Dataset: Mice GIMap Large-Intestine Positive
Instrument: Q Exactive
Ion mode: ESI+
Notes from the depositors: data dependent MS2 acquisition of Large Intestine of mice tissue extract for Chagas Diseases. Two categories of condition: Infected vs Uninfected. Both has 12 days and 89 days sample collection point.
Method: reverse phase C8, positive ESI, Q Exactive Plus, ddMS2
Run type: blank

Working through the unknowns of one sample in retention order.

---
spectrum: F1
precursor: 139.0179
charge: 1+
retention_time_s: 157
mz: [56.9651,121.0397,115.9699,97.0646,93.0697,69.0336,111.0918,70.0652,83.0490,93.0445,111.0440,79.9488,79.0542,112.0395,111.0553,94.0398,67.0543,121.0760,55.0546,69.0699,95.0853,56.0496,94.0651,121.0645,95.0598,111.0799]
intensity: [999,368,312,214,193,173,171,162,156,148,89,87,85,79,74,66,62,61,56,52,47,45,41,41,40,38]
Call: Likely inorganic or metal-containing ion. This scan alone may not settle the call.

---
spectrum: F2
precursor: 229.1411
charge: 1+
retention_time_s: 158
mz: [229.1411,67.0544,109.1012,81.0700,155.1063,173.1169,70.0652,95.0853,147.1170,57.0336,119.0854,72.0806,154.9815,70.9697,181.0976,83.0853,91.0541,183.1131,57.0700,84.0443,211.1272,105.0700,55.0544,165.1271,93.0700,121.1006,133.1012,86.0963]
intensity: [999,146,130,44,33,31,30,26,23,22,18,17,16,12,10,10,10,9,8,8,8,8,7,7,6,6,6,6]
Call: Small ions: 173.1169 C9H17O3+, 155.1063 C9H15O2+, 72.0806 C4H10N+, 70.0652 C4H8N+, 57.0700 C4H9+. Often a marker: 70.0652 (proline immonium); isomers are possible.

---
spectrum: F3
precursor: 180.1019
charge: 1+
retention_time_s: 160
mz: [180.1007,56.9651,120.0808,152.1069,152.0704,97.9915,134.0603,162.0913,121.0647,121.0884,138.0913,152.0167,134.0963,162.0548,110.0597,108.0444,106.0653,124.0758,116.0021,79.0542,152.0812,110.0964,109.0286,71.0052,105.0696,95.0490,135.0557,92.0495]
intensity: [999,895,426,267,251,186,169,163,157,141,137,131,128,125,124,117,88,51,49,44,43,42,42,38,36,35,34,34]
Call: Likely formula C10H13NO2 ([M+H]+, ion C10H14NO2+).
Possible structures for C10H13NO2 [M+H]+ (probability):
fusaric acid, CCCCc1ccc(C(=O)O)nc1: 0.15
not listed: 0.85
Peak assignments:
79.0542 C6H7+
105.0696 C8H9+ (C2H5NO2 lost)
106.0653 C7H8N+ (C3H6O2 lost)
108.0444 C6H6NO+ (C4H8O lost)
109.0286 C6H5O2+ (C4H9N lost)
110.0597 C6H8NO+ (C4H6O lost)
110.0964 C7H12N+ (C3H2O2 lost)
120.0808 C8H10N+ (C2H4O2 lost)
121.0647 C8H9O+ (C2H5NO lost)
121.0884 C8H11N+•
124.0758 C7H10NO+ (C3H4O lost)
134.0603 C8H8NO+ (C2H6O lost)
134.0963 C9H12N+ (CH2O2 lost)
138.0913 C8H12NO+ (C2H2O lost)
152.0704 C8H10NO2+ (C2H4 lost)
152.1069 C9H14NO+ (CO lost)
162.0913 C10H12NO+ (H2O lost)
180.1007 C10H14NO2+ (precursor)
